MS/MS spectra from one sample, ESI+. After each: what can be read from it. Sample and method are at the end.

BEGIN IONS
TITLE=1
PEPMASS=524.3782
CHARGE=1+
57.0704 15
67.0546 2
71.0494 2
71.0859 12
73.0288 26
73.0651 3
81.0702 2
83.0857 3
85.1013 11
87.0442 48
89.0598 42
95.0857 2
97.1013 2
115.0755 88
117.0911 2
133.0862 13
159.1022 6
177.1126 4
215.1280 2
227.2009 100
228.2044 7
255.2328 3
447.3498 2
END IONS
Tentatively CCCCCCCCCCCC(=O)OCCOCCOCCOCCOCCOCCC(=O)OC or a related isomer (C26H50O9, [M+NH4]+). Confidence 0.50. Elutes at 447 s.
Possible structures for C26H50O9 [M+NH4]+ (probability): CCCCCCCCCCCC(=O)OCCOCCOCCOCCOCCOCCC(=O)OC: 15%; CCCCCCCCCCCC(=O)OCCOCCOCCOCCOCCOCCOC(C)=O: 12%; not listed: 73%
Fragment ions: 57.0704 C4H9+; 71.0859 C5H11+; 73.0288 C3H5O2+; 85.1013 C6H13+; 87.0442 C4H7O2+; 89.0598 C4H9O2+; 115.0755 C6H11O2+; 159.1022 C8H15O3+; 227.2009 C14H27O2+

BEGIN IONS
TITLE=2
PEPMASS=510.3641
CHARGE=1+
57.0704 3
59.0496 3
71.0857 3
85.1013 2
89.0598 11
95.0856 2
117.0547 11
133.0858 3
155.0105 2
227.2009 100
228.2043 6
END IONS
Likely formula C25H48O9 ([M+NH4]+, ion C25H52NO9+). Confidence 0.77. Elutes at 443 s.
Possible structures for C25H48O9 [M+NH4]+ (probability): CCCCCCCCCCCC(=O)OCCOCCOCCOCCOCCOCCC(=O)O: 47%; CCCCCCCCCCCC(=O)OCCOCCOCCOCCOCCOCC(=O)OC: 17%; not listed: 36%
Fragment ions: 89.0598 C4H9O2+; 117.0547 C5H9O3+; 227.2009 C14H27O2+

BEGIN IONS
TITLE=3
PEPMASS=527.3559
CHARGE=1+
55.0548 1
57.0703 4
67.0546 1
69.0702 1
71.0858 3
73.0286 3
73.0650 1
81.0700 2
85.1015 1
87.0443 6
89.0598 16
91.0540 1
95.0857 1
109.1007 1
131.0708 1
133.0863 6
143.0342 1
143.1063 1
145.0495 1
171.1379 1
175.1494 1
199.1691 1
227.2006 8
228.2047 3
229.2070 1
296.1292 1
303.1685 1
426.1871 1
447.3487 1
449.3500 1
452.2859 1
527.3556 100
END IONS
Ion formula probably C27H52NaO8+. Another ion of the same compound would help confirm this. Confidence 0.59. Elutes at 445 s.
Fragment ions: 55.0548 C4H7+; 57.0703 C4H9+; 67.0546 C5H7+; 69.0702 C5H9+; 71.0858 C5H11+; 73.0286 C3H5O2+; 73.0650 C4H9O+; 81.0700 C6H9+; 85.1015 C6H13+; 87.0443 C4H7O2+; 91.0540 C7H7+; 95.0857 C7H11+; 109.1007 C8H13+; 143.0342 C6H7O4+; 143.1063 C8H15O2+; 145.0495 C6H9O4+; 171.1379 C10H19O2+; 199.1691 C12H23O2+; 227.2006 C14H27O2+; 527.3556 precursor

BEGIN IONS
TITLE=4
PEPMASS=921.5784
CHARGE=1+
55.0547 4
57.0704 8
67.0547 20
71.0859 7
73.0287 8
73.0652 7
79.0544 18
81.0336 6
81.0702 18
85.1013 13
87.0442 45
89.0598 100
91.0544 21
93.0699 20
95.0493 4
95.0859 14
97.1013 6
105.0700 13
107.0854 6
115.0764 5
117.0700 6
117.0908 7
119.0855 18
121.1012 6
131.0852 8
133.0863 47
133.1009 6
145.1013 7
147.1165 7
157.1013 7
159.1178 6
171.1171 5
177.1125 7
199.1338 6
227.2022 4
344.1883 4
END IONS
Ion formula probably C45H86NaO17+. Another ion of the same compound would help confirm this. Confidence 0.70. Elutes at 447 s.
Fragment ions: 55.0547 C4H7+; 57.0704 C4H9+; 67.0547 C5H7+; 71.0859 C5H11+; 73.0287 C3H5O2+; 73.0652 C4H9O+; 79.0544 C6H7+; 81.0336 C5H5O+; 81.0702 C6H9+; 85.1013 C6H13+; 87.0442 C4H7O2+; 89.0598 C4H9O2+; 91.0544 C7H7+; 93.0699 C7H9+; 95.0493 C6H7O+; 95.0859 C7H11+; 97.1013 C7H13+; 105.0700 C8H9+; 107.0854 C8H11+; 115.0764 C6H11O2+; 117.0700 C9H9+; 117.0908 C6H13O2+; 119.0855 C9H11+; 121.1012 C9H13+; 131.0852 C10H11+; 145.1013 C11H13+; 147.1165 C11H15+; 157.1013 C12H13+; 159.1178 C12H15+; 171.1171 C13H15+; 199.1338 C11H19O3+

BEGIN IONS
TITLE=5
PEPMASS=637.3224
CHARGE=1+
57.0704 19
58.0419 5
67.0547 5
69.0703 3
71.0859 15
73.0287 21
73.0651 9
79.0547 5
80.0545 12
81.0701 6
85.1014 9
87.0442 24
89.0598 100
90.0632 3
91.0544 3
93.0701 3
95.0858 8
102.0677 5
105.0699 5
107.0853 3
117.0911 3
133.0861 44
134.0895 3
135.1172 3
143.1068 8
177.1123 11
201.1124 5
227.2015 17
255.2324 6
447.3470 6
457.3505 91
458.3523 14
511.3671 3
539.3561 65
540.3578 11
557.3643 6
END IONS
Fragments with one fitting formula: 143.1068 C8H15O2+, 95.0858 C7H11+, 89.0598 C4H9O2+, 87.0442 C4H7O2+, 85.1014 C6H13+, 81.0701 C6H9+, 73.0651 C4H9O+, 73.0287 C3H5O2+, 71.0859 C5H11+, 67.0547 C5H7+, 57.0704 C4H9+. Elutes at 446 s.

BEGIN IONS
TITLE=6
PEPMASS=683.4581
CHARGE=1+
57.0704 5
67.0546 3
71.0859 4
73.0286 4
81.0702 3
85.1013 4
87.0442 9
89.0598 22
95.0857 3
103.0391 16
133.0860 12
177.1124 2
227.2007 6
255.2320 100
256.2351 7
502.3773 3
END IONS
Ion formula probably C34H67O13+. Confidence 0.51. Elutes at 447 s.
Fragment ions: 57.0704 C4H9+; 87.0442 C4H7O2+; 89.0598 C4H9O2+; 103.0391 C4H7O3+; 227.2007 C14H27O2+; 255.2320 C16H31O2+

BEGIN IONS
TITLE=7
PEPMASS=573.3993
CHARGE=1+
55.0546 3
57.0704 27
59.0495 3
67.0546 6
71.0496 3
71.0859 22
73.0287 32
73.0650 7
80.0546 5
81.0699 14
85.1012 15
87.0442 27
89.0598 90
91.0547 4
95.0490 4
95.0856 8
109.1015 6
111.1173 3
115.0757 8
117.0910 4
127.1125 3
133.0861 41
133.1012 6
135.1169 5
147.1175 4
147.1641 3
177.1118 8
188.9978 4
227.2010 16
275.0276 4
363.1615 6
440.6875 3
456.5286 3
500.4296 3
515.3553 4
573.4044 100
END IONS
Formula candidates: C31H57O9+ 0.76. The first would be C31H56O9 as [M+H]+. If C31H57O9+: peaks explained: 227.2010 C14H27O2+, 147.1175 C11H15+, 135.1169 C10H15+, 117.0910 C6H13O2+, 115.0757 C6H11O2+, 109.1015 C8H13+, 95.0856 C7H11+, 95.0490 C6H7O+, 91.0547 C7H7+, 87.0442 C4H7O2+, 85.1012 C6H13+, 81.0699 C6H9+, 73.0650 C4H9O+, 73.0287 C3H5O2+, 71.0859 C5H11+, 67.0546 C5H7+, 57.0704 C4H9+. Elutes at 446 s.

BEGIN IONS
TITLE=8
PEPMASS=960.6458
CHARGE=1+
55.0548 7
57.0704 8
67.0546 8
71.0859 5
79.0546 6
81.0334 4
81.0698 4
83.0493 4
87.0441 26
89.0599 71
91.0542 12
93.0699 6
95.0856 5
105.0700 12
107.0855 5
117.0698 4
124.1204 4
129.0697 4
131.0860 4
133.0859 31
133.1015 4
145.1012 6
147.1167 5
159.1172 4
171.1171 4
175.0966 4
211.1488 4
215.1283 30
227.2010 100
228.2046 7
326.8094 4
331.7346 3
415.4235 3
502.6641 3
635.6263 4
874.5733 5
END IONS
Ion formula probably C47H94NO18+. Confidence 0.54. Elutes at 445 s.
Possible structures for C47H90O18 [M+NH4]+ (probability): CCCCCCCCCCCC(=O)OCCOCCOCCOCCOCCOCCOCCOCCOCCOCCOCCOCCOCCOC(=O)CCCCCCCC(=O)O (in silico): 14%; not listed: 86%
Fragment ions: 55.0548 C4H7+; 57.0704 C4H9+; 67.0546 C5H7+; 71.0859 C5H11+; 79.0546 C6H7+; 81.0698 C6H9+; 83.0493 C5H7O+; 87.0441 C4H7O2+; 89.0599 C4H9O2+; 91.0542 C7H7+; 93.0699 C7H9+; 95.0856 C7H11+; 105.0700 C8H9+; 107.0855 C8H11+; 117.0698 C9H9+; 145.1012 C11H13+; 147.1167 C11H15+; 215.1283 C11H19O4+; 227.2010 C14H27O2+; 874.5733 C42H84NO17+ (loss of C5H10O)

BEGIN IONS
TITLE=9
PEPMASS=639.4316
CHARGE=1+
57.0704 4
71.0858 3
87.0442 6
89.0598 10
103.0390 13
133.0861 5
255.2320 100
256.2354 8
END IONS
Ion formula probably C32H63O12+. Confidence 0.54. Elutes at 448 s.
Possible structures for C32H62O12 [M+H]+ (probability): CCCCCCCCCCCCCC(=O)OCCOCCOCCOCCOCCOCCOCCOCCOCC(=O)O (in silico): 15%; not listed: 85%
Fragment ions: 87.0442 C4H7O2+; 89.0598 C4H9O2+; 103.0390 C4H7O3+; 255.2320 C16H31O2+

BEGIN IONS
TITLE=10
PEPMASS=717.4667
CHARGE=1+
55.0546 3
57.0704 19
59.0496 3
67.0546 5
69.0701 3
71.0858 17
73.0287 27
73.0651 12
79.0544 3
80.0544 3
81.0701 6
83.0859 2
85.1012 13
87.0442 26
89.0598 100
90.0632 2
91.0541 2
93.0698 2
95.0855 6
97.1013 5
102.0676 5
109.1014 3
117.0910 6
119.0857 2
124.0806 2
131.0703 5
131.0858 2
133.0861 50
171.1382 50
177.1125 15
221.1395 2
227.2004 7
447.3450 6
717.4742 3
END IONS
Fragments with one fitting formula: 171.1382 C10H19O2+, 131.0703 C6H11O3+, 117.0910 C6H13O2+, 95.0855 C7H11+, 89.0598 C4H9O2+, 87.0442 C4H7O2+, 85.1012 C6H13+, 81.0701 C6H9+, 73.0651 C4H9O+, 73.0287 C3H5O2+, 71.0858 C5H11+, 67.0546 C5H7+, 57.0704 C4H9+. Formula candidates: C40H65N2O9+ 0.09. Elutes at 450 s.

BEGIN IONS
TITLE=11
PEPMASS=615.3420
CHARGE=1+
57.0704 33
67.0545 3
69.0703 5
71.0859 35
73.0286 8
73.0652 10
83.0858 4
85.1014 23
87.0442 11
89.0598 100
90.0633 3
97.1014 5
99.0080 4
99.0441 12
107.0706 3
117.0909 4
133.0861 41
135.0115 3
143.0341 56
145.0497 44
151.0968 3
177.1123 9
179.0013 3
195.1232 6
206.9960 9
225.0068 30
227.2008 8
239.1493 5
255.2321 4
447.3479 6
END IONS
Fragments with one fitting formula: 145.0497 C6H9O4+, 143.0341 C6H7O4+, 99.0441 C5H7O2+, 89.0598 C4H9O2+, 87.0442 C4H7O2+, 85.1014 C6H13+, 73.0652 C4H9O+, 73.0286 C3H5O2+, 71.0859 C5H11+, 57.0704 C4H9+. Elutes at 446 s.

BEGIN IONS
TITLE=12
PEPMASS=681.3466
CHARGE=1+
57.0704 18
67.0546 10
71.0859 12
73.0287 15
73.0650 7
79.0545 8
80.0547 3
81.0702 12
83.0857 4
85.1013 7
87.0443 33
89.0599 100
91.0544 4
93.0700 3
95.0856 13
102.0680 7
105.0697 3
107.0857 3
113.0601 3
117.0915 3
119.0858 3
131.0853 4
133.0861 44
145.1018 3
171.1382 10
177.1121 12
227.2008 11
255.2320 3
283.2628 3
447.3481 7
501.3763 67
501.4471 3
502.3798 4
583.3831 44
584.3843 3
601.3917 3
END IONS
Fragments with one fitting formula: 171.1382 C10H19O2+, 95.0856 C7H11+, 89.0599 C4H9O2+, 87.0443 C4H7O2+, 85.1013 C6H13+, 81.0702 C6H9+, 79.0545 C6H7+, 73.0650 C4H9O+, 73.0287 C3H5O2+, 71.0859 C5H11+, 67.0546 C5H7+, 57.0704 C4H9+. Formula candidates: C36H57O8S2+ 0.12. Elutes at 449 s.

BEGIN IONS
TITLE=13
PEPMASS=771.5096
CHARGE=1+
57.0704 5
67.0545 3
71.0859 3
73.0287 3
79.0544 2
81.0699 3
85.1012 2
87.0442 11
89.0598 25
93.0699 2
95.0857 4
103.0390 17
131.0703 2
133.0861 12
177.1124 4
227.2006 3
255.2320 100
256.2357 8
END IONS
Ion formula probably C38H75O15+. Confidence 0.60. Elutes at 444 s.
Possible structures for C38H74O15 [M+H]+ (probability): CCCCCCCCCCCCCC(=O)OCCOCCOCCOCCOCCOCCOCCOCCOCCOCCOCCOCC(=O)O (in silico): 19%; not listed: 81%
Fragment ions: 57.0704 C4H9+; 87.0442 C4H7O2+; 89.0598 C4H9O2+; 103.0390 C4H7O3+; 255.2320 C16H31O2+

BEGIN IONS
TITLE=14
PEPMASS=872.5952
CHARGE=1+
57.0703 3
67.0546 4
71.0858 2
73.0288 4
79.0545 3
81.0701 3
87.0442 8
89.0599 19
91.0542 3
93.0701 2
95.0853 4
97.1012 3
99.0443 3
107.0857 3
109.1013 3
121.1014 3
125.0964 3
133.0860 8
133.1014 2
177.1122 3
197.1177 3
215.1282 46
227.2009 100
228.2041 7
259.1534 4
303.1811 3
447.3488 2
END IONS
Likely formula C43H82O16 ([M+NH4]+, ion C43H86NO16+). Confidence 0.75. Elutes at 448 s.
Possible structures for C43H82O16 [M+NH4]+ (probability): CCCCCCCCCCCC(=O)OCCOCCOCCOCCOCCOCCOCCOCCOCCOCCOCCOC(=O)CCCCCCCC(=O)O (in silico): 15%; not listed: 85%
Fragment ions: 87.0442 C4H7O2+; 89.0599 C4H9O2+; 95.0853 C7H11+; 215.1282 C11H19O4+; 227.2009 C14H27O2+; 259.1534 C13H23O5+

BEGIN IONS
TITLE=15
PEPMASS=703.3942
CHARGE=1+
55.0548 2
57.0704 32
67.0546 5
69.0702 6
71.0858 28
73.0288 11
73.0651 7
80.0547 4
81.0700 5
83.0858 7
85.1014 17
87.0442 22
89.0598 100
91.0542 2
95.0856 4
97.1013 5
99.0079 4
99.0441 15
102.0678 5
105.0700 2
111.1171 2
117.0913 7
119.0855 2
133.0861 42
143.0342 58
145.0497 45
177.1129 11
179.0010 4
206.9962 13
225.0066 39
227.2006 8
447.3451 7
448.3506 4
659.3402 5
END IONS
Fragments with one fitting formula: 145.0497 C6H9O4+, 143.0342 C6H7O4+, 117.0913 C6H13O2+, 99.0441 C5H7O2+, 89.0598 C4H9O2+, 87.0442 C4H7O2+, 85.1014 C6H13+, 83.0858 C6H11+, 73.0651 C4H9O+, 73.0288 C3H5O2+, 71.0858 C5H11+, 69.0702 C5H9+, 57.0704 C4H9+. Elutes at 449 s.

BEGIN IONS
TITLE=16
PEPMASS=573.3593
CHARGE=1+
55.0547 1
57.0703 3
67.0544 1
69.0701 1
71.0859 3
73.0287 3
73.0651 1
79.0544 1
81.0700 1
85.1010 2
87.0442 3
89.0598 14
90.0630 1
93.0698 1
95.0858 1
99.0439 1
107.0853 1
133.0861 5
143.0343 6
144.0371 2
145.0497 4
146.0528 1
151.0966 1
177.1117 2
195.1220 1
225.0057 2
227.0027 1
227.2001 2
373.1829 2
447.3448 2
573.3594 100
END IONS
Likely formula C28H54O10 ([M+Na]+, ion C28H54NaO10+). This scan alone may not settle the call. Confidence 0.76. Elutes at 443 s.
Fragment ions: 55.0547 C4H7+; 57.0703 C4H9+; 67.0544 C5H7+; 69.0701 C5H9+; 71.0859 C5H11+; 73.0287 C3H5O2+; 79.0544 C6H7+; 81.0700 C6H9+; 85.1010 C6H13+; 87.0442 C4H7O2+; 89.0598 C4H9O2+; 93.0698 C7H9+; 95.0858 C7H11+; 99.0439 C5H7O2+; 143.0343 C6H7O4+; 145.0497 C6H9O4+; 151.0966 C6H15O4+; 195.1220 C8H19O5+; 227.2001 C14H27O2+; 373.1829 C16H30NaO8+; 447.3448 C26H48NaO4+ (loss of C2H6O6); 573.3594 precursor

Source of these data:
Species: Homo sapiens
Mass spectrometer: Q Exactive
Method: C18 RP-UHPLC Q Exactive positive
Extract: 50% methanol
Material: feces
Swab type: S1
Dataset: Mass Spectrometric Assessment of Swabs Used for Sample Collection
Keywords: Swab, metabolomics, GNPS, feces
